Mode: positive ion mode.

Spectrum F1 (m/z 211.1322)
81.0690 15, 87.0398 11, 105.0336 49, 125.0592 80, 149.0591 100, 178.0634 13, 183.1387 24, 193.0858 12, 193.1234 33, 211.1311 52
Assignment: Likely formula C12H18O3 ([M+H]+, ion C12H19O3+). Estimated probability 0.74. RT 161 s.
Ranked candidates for C12H18O3 [M+H]+: sedanonic acid, CCCCC(=O)C1CCCC=C1C(=O)O (8%); CC1(C)COC(=O)C2CCC=CC2OC1 (3%); something else (89%)
Assigned peaks: 211.1311: precursor; 149.0591: C9H9O2+ (loss of C3H10O); 125.0592: C7H9O2+ (loss of C5H10O); 105.0336: C7H5O+ (loss of C5H14O2); 81.0690: C6H9+ (loss of C6H10O3)

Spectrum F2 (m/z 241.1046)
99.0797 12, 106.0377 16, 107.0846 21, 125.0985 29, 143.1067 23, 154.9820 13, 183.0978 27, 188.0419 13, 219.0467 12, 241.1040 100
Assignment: Low-mass fragments fit 143.1067 C8H15O2+, 107.0846 C8H11+. RT 162 s.

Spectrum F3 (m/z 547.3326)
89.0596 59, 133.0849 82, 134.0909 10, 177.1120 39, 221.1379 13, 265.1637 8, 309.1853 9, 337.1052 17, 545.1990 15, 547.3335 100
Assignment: [M+H]+ of C24H50O13; best candidate, uncertain: dodecaethylene glycol, OCCOCCOCCOCCOCCOCCOCCOCCOCCOCCOCCOCCO. Estimated probability 0.69. RT 164 s.
Ranked candidates for C24H50O13 [M+H]+: dodecaethylene glycol, OCCOCCOCCOCCOCCOCCOCCOCCOCCOCCOCCOCCO (69%); something else (31%)
Assigned peaks: 547.3335: precursor; 265.1637: C12H25O6+; 221.1379: C10H21O5+; 177.1120: C8H17O4+; 133.0849: C6H13O3+; 89.0596: C4H9O2+

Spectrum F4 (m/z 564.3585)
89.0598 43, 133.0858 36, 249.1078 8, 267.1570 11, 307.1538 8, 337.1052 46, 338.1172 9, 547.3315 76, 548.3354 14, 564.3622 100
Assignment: Losses from the precursor: NH3 to 547.3315. Low-mass fragments fit 133.0858 C6H13O3+, 89.0598 C4H9O2+. RT 165 s.

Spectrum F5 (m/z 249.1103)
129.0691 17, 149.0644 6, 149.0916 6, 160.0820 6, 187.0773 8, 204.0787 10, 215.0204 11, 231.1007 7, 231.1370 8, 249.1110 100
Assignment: The ion is C14H17O4+. This scan alone may not settle the call. RT 165 s.

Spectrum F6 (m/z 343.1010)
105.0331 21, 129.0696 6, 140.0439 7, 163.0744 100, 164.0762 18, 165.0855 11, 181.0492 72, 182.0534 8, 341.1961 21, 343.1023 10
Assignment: Ion formula probably C15H19O9+. This scan alone may not settle the call. Estimated probability 0.81. RT 165 s.
Assigned peaks: 343.1023: precursor; 181.0492: C9H9O4+ (loss of C6H10O5); 163.0744: C10H11O2+ (loss of C5H8O7); 129.0696: C10H9+; 105.0331: C7H5O+

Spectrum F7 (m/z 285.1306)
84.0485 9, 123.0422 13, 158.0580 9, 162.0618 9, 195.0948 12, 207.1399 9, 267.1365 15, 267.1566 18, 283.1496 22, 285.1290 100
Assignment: No annotation. RT 166 s.

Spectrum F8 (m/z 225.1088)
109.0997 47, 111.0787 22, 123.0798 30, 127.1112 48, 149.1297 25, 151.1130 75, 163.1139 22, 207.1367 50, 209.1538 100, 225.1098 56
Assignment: Unassigned. RT 166 s.

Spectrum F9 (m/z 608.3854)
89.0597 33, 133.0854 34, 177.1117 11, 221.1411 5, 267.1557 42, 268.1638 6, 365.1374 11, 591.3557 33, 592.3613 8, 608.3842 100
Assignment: The ion is C26H58NO14+. Class: Organooxygen compounds. Estimated probability 1.00. RT 168 s.
Assigned peaks: 608.3842: precursor; 591.3557: C26H55O14+ (loss of NH3); 221.1411: C13H19NO2+•; 177.1117: C8H17O4+; 133.0854: C6H13O3+; 89.0597: C4H9O2+

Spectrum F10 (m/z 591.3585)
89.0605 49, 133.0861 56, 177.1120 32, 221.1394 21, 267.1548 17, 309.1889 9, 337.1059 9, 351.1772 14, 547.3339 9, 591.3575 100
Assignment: The ion is C26H55O14+. This scan alone may not settle the call. RT 168 s.

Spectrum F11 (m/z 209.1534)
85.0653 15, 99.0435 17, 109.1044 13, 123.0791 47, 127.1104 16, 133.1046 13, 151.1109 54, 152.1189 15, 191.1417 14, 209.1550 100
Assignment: Losses from the precursor: H2O to 191.1417. Low-mass fragments fit 85.0653 C5H9O+. RT 170 s.

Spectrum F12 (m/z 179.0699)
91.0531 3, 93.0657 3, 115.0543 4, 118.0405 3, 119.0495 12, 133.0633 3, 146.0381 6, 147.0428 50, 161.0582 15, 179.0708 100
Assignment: [M+H]+ of C10H10O3; best candidate, uncertain: Coniferyl aldehyde, COc1cc(C=CC=O)ccc1O. This scan alone may not settle the call. Estimated probability 0.67. RT 171 s.
Ranked candidates for C10H10O3 [M+H]+: Coniferyl aldehyde, COc1cc(C=CC=O)ccc1O (67%); 3-(3-hydroxy-4-methoxyphenyl)prop-2-enal, COc1ccc(C=CC=O)cc1O (4%); something else (29%)
Assigned peaks: 179.0708: precursor; 147.0428: C9H7O2+ (loss of CH4O); 119.0495: C8H7O+ (loss of C2H4O2); 115.0543: C9H7+ (loss of CH2O2 + H2O); 91.0531: C7H7+ (loss of C3H4O3)

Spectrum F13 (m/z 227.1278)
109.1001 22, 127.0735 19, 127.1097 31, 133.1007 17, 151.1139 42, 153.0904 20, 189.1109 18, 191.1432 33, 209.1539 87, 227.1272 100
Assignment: The ion is C12H19O4+. This scan alone may not settle the call. Much of the strong signal is not assigned to this ion. RT 172 s.

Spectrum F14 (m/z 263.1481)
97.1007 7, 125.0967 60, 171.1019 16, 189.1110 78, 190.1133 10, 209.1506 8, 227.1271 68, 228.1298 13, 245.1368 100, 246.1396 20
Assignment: Ion formula probably C12H23O6+. This scan alone may not settle the call. Estimated probability 0.80. RT 172 s.
Assigned peaks: 245.1368: C12H21O5+ (loss of H2O); 227.1271: C12H19O4+ (loss of 2 H2O); 189.1110: C9H17O4+ (loss of C3H6O2); 171.1019: C9H15O3+ (loss of C3H8O3); 125.0967: C8H13O+ (loss of C4H10O5); 97.1007: C7H13+ (loss of C5H10O6)

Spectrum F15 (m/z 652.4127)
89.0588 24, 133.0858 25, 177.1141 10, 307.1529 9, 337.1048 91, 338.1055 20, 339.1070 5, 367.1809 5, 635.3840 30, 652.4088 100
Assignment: The ion is C28H62NO15+. RT 173 s.

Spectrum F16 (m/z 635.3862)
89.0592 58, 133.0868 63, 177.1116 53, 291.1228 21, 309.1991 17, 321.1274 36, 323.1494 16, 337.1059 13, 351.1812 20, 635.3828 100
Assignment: Ion formula probably C28H59O15+. RT 173 s.

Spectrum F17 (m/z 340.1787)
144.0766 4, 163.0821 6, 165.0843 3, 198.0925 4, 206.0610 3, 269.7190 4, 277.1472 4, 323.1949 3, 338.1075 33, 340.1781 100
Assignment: Unassigned. RT 173 s.

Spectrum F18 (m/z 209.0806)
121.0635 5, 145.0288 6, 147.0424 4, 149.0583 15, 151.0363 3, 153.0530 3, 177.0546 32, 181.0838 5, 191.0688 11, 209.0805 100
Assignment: Likely formula C11H12O4 ([M+H]+, ion C11H13O4+). This scan alone may not settle the call. Estimated probability 0.91. RT 174 s.
Ranked candidates for C11H12O4 [M+H]+: Sinapaldehyde, COc1cc(C=CC=O)cc(OC)c1O (13%); something else (87%)
Assigned peaks: 209.0805: precursor; 191.0688: C11H11O3+ (loss of H2O); 177.0546: C10H9O3+ (loss of CH4O); 149.0583: C9H9O2+ (loss of C2H4O2); 145.0288: C9H5O2+ (loss of C2H8O2); 121.0635: C8H9O+ (loss of C3H4O3)

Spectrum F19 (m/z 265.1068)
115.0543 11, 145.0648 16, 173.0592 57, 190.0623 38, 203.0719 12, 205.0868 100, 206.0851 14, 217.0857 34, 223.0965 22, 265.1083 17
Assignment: The ion is C14H17O5+. This scan alone may not settle the call. Estimated probability 0.92. RT 175 s.
Assigned peaks: 265.1083: precursor; 223.0965: C12H15O4+ (loss of C2H2O); 217.0857: C13H13O3+ (loss of CH4O2); 190.0623: C11H10O3+•; 173.0592: C11H9O2+ (loss of C3H8O3); 145.0648: C10H9O+ (loss of C4H8O4); 115.0543: C9H7+ (loss of C5H10O5)

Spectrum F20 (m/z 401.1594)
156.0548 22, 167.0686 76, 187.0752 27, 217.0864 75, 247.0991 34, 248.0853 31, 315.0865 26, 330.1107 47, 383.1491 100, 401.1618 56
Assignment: Tentative formulas, best first: C15H25N6O5S+ (score 0.11, explains 96%). Losses from the precursor: H2O to 383.1491. Low-mass fragments fit 156.0548 C9H6N3+. RT 175 s.

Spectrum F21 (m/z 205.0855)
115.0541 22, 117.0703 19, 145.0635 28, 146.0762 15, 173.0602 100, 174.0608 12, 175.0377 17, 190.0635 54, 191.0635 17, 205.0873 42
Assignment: Likely formula C12H12O3 ([M+H]+, ion C12H13O3+). Class: Naphthalenes. This scan alone may not settle the call. Estimated probability 0.73. RT 176 s.
Assigned peaks: 205.0873: precursor; 175.0377: C10H7O3+ (loss of C2H6); 173.0602: C11H9O2+ (loss of CH4O); 145.0635: C10H9O+ (loss of C2H4O2); 117.0703: C9H9+ (loss of C3H4O3); 115.0541: C9H7+ (loss of C3H6O3)

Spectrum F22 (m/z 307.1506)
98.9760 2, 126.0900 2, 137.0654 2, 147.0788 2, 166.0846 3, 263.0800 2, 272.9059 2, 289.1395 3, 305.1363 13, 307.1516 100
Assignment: Ion formula probably C15H24NaO5+. This scan alone may not settle the call. RT 178 s.

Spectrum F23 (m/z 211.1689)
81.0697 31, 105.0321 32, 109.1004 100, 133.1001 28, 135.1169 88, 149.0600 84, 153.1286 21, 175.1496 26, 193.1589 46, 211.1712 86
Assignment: Losses from the precursor: H2O to 193.1589. Low-mass fragments fit 135.1169 C10H15+, 109.1004 C8H13+, 81.0697 C6H9+. RT 179 s.

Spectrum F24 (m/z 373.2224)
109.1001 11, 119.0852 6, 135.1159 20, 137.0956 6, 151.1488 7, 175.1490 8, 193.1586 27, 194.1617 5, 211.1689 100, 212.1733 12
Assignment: Tentatively CC1=C(CCC(C)OC2OC(CO)C(O)C(O)C2O)C(C)(C)CC(=O)C1 or a related isomer (C19H32O7, [M+H]+). Estimated probability 0.56. RT 179 s.
Ranked candidates for C19H32O7 [M+H]+: CC1=C(CCC(C)OC2OC(CO)C(O)C(O)C2O)C(C)(C)CC(=O)C1 (56%); something else (44%)
Assigned peaks: 211.1689: C13H23O2+ (loss of C6H10O5); 193.1586: C13H21O+ (loss of C6H12O6); 137.0956: C9H13O+; 135.1159: C10H15+; 119.0852: C9H11+; 109.1001: C8H13+

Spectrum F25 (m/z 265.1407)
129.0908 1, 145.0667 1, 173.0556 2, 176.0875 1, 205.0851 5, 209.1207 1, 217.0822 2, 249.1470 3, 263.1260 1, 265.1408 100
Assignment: Ion formula probably C13H22NaO4+. This scan alone may not settle the call. RT 180 s.

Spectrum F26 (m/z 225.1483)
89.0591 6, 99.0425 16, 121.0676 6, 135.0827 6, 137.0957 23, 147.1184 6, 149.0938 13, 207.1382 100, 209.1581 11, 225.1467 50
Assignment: Likely formula C13H20O3 ([M+H]+, ion C13H21O3+). Estimated probability 0.81. RT 180 s.
Assigned peaks: 225.1467: precursor; 207.1382: C13H19O2+ (loss of H2O); 137.0957: C9H13O+ (loss of C4H8O2)

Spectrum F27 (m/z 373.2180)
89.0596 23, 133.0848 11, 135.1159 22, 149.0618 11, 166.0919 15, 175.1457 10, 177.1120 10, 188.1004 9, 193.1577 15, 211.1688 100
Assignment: Low-mass fragments fit 135.1159 C10H15+, 89.0596 C4H9O2+. RT 180 s.

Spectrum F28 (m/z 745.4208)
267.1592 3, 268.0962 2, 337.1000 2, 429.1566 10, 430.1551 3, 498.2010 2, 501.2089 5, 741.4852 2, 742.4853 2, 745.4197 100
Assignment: Ion formula probably C32H66NaO17+. This ion alone may not settle the call. RT 180 s.

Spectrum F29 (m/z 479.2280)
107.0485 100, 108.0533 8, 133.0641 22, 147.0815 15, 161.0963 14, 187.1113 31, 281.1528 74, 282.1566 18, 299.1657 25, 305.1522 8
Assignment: Tentatively OCC1OC(OC(CCc2ccc(O)cc2)CC(O)CCc2ccc(O)cc2)C(O)C(O)C1O or a related isomer (C25H34O9, [M+H]+). Estimated probability 0.52. RT 181 s.
Ranked candidates for C25H34O9 [M+H]+: OCC1OC(OC(CCc2ccc(O)cc2)CC(O)CCc2ccc(O)cc2)C(O)C(O)C1O (32%); OCC1OC(OC(CCc2ccc(O)cc2)C(O)CCCc2ccc(O)cc2)C(O)C(O)C1O (4%); something else (64%)
Assigned peaks: 281.1528: C19H21O2+ (loss of C6H14O7); 187.1113: C13H15O+; 161.0963: C11H13O+; 133.0641: C9H9O+; 107.0485: C7H7O+

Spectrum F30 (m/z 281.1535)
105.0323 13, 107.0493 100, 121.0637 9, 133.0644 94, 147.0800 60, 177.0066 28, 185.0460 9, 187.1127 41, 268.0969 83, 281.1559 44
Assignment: Ion formula probably C19H21O2+. Estimated probability 0.70. RT 182 s.
Ranked candidates: 4-[7-(4-hydroxyphenyl)hepta-1,6-dienyl]phenol, Oc1ccc(C=CCCCC=Cc2ccc(O)cc2)cc1 as [M+H]+ (19%); 1,7-bis(4-hydroxyphenyl)-(6E)-6-hepten-3-ol, Oc1ccc(C=CCCC(O)CCc2ccc(O)cc2)cc1 as [M+H-H2O]+ (11%); something else (70%)
Assigned peaks: 281.1559: precursor; 147.0800: C10H11O+ (loss of C9H10O); 133.0644: C9H9O+ (loss of C10H12O); 121.0637: C8H9O+ (loss of C11H12O); 107.0493: C7H7O+ (loss of C12H14O); 105.0323: C7H5O+ (loss of C12H16O)

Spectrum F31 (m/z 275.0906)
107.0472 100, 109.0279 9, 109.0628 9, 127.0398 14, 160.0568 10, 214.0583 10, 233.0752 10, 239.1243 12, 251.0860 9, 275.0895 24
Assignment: The ion is C15H15O5+. Much of the strong signal is not assigned to this ion. RT 183 s.

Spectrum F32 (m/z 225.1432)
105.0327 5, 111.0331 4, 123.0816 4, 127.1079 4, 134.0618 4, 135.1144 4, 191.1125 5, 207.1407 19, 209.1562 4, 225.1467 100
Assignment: Unassigned. RT 183 s.

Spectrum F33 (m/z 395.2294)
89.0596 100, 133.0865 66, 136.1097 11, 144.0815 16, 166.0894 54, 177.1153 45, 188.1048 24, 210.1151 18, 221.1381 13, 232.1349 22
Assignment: Low-mass fragments fit 133.0865 C6H13O3+, 89.0596 C4H9O2+. RT 183 s.

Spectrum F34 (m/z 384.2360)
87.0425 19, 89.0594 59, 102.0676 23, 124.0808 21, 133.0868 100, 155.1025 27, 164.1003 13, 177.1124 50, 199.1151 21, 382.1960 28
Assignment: Ion formula probably C20H34NO6+. This scan alone may not settle the call. RT 184 s.

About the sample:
Source: Homo sapiens
Instrument: maXis
Preparation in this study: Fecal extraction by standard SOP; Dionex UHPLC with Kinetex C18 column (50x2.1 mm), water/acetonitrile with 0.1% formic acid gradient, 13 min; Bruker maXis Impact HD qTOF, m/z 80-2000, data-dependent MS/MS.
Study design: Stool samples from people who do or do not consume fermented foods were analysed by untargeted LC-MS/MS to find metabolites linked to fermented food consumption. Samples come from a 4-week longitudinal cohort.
Material: feces
Dataset: Danone fermentation study
